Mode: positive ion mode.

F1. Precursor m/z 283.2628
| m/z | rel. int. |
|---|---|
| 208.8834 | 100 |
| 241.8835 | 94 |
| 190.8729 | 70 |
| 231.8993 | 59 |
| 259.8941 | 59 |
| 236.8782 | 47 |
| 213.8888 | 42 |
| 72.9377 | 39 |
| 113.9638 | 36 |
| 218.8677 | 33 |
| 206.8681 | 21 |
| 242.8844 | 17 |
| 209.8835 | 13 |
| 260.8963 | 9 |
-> Likely inorganic or metal-containing ion. RT 13 s.

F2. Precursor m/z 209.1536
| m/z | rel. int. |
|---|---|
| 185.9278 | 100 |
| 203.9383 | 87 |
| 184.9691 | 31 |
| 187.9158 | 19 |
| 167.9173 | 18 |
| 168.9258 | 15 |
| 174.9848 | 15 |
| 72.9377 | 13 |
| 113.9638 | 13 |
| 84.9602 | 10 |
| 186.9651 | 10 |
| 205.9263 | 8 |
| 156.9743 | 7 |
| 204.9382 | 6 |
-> The ion is C13H21O2+. This scan alone may not settle the call. Some main peaks are unassigned, so the spectrum may be mixed. RT 13 s.

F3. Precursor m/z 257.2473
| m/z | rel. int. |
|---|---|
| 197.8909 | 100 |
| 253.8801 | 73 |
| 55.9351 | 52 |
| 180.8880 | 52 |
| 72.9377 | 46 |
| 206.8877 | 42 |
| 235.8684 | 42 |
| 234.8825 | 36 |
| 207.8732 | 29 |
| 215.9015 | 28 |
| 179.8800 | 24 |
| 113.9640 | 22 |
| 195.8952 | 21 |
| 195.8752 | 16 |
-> Likely inorganic or metal-containing ion. RT 13 s.

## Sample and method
Species: Mus musculus
Acquired on: Q Exactive
Latitude and longitude as deposited: 35.19 N, 97.44 W
Extract: methanol-water (1:1)
Method: C8 column, positive mode, Q Exactive
Material: heart slices
Title: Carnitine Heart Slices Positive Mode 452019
